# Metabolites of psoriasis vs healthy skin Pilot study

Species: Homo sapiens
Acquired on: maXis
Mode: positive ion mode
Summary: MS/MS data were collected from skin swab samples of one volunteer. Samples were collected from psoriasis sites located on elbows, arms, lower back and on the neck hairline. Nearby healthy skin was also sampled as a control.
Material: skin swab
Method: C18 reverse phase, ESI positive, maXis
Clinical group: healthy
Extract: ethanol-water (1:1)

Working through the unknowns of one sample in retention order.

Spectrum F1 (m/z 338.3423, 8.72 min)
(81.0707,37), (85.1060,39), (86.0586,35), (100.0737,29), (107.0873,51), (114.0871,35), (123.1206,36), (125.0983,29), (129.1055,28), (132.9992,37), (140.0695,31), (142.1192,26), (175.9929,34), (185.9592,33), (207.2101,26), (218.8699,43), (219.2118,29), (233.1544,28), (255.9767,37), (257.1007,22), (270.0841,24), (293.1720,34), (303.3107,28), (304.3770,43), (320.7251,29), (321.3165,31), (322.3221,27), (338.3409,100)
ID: Ion formula probably C22H44NO+. Much of the strong signal is not assigned to this ion.

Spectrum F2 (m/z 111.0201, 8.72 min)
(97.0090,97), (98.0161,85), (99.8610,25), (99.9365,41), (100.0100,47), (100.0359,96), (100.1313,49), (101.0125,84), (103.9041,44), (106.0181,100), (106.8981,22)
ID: Ion formula probably C2H8O3P+. A better scan would help confirm this. Much of the strong signal is not assigned to this ion.

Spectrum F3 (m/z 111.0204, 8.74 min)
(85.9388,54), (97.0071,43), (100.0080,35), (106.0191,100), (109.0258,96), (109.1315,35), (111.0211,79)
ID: Ion formula probably C2H8O3P+. A better scan would help confirm this.

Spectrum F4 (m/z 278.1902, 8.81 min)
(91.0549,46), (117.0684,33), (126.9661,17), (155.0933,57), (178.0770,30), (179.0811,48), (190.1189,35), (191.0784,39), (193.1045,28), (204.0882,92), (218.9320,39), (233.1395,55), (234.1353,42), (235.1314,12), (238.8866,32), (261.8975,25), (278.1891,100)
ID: Ion formula C20H24N+; adduct and structure open. A better scan would help confirm this. Much of the strong signal is not assigned to this ion.

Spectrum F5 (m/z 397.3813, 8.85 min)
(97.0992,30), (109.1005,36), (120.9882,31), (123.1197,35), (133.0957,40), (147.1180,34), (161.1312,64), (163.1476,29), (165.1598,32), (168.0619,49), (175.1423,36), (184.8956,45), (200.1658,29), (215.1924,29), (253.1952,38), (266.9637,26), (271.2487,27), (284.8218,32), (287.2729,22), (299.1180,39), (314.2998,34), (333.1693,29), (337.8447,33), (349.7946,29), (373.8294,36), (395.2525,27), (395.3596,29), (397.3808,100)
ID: No formula scored well. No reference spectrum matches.

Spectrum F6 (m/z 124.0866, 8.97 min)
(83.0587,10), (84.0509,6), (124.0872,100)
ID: Ion formula C6H10N3+; adduct and structure open. A better scan would help confirm this.

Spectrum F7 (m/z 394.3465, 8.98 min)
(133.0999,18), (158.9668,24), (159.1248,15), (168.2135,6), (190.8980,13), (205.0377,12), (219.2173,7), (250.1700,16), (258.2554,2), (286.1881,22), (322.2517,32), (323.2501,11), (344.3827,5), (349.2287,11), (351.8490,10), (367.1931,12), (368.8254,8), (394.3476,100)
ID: [M+H]+ of C28H43N, probably DODPA, CC(C)(C)CC(C)(C)c1ccc(Nc2ccc(C(C)(C)CC(C)(C)C)cc2)cc1.

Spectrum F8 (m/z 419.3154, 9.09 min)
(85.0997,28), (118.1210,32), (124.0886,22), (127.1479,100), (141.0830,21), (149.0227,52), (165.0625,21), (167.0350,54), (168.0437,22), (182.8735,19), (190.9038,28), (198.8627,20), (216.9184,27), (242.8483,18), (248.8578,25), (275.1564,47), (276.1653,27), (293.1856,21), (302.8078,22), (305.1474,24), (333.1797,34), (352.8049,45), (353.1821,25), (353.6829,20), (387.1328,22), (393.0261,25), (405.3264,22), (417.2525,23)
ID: Ion formula probably C26H43O4+. Much of the strong signal is not assigned to this ion.

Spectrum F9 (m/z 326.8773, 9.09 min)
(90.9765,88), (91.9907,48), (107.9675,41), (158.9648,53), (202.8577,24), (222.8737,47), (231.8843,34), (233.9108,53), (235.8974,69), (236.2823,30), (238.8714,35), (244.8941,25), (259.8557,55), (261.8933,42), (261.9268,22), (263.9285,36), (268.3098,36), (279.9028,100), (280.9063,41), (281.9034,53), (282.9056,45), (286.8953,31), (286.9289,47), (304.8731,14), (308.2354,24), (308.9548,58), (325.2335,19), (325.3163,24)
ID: Likely inorganic or metal-containing ion. (p = 0.65)

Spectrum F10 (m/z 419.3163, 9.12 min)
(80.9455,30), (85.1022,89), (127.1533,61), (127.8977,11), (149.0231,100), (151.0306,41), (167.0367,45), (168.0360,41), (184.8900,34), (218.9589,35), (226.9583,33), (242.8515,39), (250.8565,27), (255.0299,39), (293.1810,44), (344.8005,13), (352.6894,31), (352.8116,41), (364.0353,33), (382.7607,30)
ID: Ion formula probably C26H43O4+. Much of the strong signal is not assigned to this ion.

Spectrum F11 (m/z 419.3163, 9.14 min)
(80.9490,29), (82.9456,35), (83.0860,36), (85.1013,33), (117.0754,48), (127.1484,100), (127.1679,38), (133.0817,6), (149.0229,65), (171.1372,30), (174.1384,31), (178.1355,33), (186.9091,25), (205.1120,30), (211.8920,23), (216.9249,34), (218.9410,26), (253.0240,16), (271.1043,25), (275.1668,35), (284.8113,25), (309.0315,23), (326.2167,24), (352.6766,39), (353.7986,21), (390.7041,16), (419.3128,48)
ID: Ion C26H43O4+, likely [M+H]+ of C26H42O4; structure open. Much of the strong signal is not assigned to this ion.

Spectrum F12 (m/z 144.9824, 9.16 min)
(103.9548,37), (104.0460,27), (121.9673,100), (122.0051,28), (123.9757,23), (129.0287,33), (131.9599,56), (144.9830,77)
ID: Reads as iron adduct ion (FeC3H7NO2+). (p = 0.95)

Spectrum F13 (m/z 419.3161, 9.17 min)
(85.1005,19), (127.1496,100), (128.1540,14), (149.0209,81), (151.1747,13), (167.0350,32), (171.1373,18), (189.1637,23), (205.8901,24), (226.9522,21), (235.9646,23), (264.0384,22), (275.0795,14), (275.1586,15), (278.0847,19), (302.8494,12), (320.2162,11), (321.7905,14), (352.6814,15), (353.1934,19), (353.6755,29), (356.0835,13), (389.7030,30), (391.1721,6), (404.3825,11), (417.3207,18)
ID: Ion C26H43O4+, likely [M+H]+ of C26H42O4; structure open. Much of the strong signal is not assigned to this ion.

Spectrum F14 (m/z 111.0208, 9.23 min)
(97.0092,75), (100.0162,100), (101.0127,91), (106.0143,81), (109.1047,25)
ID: Ion C2H8O3P+, likely [M+H]+ of C2H7O3P; structure open.

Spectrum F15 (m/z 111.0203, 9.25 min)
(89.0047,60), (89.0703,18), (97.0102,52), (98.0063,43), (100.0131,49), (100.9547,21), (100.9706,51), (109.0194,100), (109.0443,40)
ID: Ion formula probably C2H8O3P+. A better scan would help confirm this. Much of the strong signal is not assigned to this ion.

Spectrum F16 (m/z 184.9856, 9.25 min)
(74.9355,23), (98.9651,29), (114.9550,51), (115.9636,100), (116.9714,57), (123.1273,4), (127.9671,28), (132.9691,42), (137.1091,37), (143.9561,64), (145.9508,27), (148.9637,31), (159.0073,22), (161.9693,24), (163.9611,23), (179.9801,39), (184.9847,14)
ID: Likely inorganic or metal-containing ion. (p = 0.80)

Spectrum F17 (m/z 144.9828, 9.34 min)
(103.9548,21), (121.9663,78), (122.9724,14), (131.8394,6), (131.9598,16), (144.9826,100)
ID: Reads as iron adduct ion (FeC3H7NO2+). (p = 0.95)

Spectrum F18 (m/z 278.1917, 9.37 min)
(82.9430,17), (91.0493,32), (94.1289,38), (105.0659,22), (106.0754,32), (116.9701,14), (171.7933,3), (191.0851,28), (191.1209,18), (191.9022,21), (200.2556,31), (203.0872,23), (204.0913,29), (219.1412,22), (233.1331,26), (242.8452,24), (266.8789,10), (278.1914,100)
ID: Ion formula probably C20H24N+. A better scan would help confirm this. Much of the strong signal is not assigned to this ion.

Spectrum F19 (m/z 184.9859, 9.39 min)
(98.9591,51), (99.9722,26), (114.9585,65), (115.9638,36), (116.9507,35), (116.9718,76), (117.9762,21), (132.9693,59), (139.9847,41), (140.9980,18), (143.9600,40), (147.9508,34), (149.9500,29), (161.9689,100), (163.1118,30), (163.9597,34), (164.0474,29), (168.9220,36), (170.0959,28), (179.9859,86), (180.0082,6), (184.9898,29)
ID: Likely inorganic or metal-containing ion. (p = 0.65)
